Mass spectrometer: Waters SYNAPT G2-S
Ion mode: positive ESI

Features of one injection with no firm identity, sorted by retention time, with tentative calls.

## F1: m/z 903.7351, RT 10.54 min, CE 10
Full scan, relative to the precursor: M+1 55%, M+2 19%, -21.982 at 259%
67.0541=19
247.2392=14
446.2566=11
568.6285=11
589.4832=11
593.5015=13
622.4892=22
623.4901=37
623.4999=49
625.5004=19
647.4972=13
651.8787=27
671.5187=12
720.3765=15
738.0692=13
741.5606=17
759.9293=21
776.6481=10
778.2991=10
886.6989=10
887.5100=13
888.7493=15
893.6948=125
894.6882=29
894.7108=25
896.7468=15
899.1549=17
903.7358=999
Ion formula probably C57H100NaO6+. This ion alone may not settle the call.

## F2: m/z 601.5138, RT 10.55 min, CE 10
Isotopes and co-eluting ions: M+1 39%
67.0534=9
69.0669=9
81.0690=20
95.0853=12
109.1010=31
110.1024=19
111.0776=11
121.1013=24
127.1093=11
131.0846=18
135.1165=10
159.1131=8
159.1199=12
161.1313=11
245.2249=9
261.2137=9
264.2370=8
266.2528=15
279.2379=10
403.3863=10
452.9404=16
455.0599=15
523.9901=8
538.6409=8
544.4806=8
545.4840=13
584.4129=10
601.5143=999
Ion formula probably C39H69O4+. A better scan would help confirm this.

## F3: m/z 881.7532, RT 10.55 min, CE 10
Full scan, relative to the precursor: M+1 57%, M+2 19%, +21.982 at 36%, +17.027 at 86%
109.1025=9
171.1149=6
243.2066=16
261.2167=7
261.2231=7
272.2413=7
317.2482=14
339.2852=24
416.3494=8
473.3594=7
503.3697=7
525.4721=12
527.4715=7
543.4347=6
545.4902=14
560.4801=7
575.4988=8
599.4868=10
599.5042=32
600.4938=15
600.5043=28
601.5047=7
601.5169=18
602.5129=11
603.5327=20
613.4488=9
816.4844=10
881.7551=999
Ion formula C57H101O6+; adduct and structure open. A better scan would help confirm this.

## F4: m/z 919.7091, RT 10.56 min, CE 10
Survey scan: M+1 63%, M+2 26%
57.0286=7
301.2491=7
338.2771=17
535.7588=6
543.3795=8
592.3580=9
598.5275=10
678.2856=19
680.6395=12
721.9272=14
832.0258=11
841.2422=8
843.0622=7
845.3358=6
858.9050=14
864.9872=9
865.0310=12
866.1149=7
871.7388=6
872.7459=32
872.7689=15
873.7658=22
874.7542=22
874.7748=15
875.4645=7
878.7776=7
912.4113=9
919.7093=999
Ion formula C57H100KO6+; adduct and structure open. This ion alone may not settle the call.

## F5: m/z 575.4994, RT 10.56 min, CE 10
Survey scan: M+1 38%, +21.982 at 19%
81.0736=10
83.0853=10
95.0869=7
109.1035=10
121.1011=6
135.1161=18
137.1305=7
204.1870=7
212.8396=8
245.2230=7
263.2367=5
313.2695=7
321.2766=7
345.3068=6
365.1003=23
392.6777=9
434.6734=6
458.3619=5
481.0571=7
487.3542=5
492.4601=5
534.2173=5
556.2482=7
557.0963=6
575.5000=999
Ion formula probably C37H67O4+. A better scan would help confirm this.

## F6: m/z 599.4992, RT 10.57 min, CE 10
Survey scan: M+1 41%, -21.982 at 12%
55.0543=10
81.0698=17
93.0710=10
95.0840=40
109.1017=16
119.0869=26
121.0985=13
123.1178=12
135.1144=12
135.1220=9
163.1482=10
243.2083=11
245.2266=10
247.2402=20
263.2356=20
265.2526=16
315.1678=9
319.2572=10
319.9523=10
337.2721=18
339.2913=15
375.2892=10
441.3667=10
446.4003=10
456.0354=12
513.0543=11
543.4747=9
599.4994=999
Ion formula probably C39H67O4+.

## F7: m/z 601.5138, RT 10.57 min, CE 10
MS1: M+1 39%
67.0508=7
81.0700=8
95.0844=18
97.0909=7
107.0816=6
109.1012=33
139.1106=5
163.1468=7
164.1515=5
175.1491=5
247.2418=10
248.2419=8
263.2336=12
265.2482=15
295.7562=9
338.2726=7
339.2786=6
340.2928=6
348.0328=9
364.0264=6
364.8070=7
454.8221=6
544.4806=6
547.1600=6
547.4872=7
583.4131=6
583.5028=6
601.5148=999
Ion formula probably C39H69O4+.

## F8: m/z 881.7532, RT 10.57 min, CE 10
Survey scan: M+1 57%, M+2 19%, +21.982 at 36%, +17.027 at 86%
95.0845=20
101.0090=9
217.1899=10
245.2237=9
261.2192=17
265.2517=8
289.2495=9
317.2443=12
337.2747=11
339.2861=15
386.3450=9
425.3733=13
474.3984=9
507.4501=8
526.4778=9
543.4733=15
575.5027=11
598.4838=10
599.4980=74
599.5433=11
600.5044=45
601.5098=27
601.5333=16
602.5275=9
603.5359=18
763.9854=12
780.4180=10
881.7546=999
Ion formula C57H101O6+; adduct and structure open. A better scan would help confirm this.

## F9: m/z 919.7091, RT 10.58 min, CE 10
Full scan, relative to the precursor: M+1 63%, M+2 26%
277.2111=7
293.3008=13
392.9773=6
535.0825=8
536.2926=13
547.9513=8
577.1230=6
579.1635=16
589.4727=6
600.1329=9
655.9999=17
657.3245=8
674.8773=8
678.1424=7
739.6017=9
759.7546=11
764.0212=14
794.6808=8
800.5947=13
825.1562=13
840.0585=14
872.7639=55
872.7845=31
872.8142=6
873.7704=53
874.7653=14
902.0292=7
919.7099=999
Ion formula probably C57H100KO6+. This ion alone may not settle the call.

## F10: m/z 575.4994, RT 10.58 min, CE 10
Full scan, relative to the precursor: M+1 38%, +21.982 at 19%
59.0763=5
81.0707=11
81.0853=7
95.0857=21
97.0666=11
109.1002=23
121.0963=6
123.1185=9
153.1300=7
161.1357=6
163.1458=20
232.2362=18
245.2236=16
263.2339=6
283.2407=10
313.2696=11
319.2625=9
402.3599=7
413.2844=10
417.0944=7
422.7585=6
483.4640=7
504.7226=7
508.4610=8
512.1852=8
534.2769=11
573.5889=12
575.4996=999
Ion formula probably C37H67O4+.

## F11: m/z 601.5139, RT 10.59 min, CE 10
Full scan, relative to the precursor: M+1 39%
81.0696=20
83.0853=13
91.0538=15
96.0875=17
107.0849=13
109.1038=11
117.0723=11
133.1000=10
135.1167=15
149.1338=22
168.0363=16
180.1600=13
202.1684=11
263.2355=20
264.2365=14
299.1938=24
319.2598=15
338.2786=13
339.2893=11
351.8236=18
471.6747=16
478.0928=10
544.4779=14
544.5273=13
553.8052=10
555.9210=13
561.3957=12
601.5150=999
Ion formula probably C39H69O4+. A better scan would help confirm this.

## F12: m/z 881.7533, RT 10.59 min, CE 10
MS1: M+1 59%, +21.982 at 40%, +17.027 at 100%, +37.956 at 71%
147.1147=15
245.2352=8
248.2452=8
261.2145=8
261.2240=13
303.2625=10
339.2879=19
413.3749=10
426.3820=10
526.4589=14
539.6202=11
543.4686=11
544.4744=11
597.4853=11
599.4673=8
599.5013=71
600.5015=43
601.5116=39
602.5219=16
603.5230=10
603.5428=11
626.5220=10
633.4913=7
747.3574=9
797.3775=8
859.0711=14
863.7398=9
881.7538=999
Likely formula C57H100O6 ([M+H]+, ion C57H101O6+).

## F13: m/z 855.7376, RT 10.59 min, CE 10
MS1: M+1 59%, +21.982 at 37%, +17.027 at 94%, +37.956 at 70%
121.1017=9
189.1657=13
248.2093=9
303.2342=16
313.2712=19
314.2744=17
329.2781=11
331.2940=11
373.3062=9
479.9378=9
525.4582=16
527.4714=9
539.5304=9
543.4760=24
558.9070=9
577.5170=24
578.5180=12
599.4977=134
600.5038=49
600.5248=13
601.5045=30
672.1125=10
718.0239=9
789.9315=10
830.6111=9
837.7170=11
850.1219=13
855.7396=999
Ion formula probably C55H99O6+.
Fragment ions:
  121.1017 C9H13+
  313.2712 C19H37O3+
  373.3062 C25H41O2+
  543.4760 C36H63O3+
  577.5170 C37H69O4+
  599.4977 C39H67O4+
  855.7396 precursor

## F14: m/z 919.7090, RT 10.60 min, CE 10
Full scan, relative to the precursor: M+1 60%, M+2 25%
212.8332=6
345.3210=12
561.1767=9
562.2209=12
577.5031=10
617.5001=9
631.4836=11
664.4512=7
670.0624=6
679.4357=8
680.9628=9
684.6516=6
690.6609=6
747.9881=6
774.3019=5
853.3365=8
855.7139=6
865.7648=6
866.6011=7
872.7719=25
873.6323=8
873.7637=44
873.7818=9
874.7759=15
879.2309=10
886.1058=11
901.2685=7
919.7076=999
Ion formula probably C57H100KO6+. This ion alone may not settle the call.

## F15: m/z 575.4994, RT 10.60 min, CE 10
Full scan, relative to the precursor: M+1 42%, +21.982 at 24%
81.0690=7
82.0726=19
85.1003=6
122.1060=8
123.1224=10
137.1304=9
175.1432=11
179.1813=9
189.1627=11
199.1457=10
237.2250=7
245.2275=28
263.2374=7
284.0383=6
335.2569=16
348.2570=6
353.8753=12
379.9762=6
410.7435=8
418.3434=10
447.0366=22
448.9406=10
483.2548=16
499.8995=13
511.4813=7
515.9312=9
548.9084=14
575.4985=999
Ion formula probably C37H67O4+.

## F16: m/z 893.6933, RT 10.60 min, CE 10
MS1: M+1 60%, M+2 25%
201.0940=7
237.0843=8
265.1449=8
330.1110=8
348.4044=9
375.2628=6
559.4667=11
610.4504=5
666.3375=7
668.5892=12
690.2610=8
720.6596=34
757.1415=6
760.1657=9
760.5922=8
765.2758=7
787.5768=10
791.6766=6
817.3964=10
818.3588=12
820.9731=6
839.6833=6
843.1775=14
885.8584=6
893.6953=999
Ion formula probably C55H98KO6+. This ion alone may not settle the call.

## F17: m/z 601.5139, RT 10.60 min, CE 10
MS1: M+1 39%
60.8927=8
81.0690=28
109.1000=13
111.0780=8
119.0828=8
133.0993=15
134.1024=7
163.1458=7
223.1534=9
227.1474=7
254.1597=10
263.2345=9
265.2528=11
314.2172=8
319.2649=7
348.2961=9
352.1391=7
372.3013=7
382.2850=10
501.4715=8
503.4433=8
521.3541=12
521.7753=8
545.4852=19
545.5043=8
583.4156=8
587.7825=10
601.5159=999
Ion formula probably C39H69O4+. A better scan would help confirm this.

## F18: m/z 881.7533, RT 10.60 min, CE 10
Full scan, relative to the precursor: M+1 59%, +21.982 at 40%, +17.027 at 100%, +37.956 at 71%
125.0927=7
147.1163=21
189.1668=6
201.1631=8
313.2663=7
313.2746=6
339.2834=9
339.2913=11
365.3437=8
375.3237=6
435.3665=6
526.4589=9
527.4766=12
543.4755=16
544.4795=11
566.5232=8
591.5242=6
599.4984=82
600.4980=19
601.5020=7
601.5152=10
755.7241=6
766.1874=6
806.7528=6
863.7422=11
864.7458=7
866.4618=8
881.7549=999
Likely formula C57H100O6 ([M+H]+, ion C57H101O6+).
Fragment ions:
  147.1163 C11H15+
  201.1631 C15H21+
  313.2746 C19H37O3+
  375.3237 C25H43O2+
  435.3665 C24H51O6+
  543.4755 C36H63O3+
  544.4795 C36H64O3+•
  599.4984 C39H67O4+
  601.5152 C39H69O4+
  755.7241 C51H95O3+
  863.7422 C57H99O5+ (H2O lost)
  881.7549 precursor

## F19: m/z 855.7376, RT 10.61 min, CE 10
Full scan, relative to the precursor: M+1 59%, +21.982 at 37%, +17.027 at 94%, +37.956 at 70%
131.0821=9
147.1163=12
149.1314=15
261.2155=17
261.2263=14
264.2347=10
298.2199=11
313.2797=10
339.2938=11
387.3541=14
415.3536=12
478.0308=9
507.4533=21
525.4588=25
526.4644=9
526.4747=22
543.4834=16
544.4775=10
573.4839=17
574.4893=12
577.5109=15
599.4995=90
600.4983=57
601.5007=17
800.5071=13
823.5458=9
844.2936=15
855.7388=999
Ion formula probably C55H99O6+.
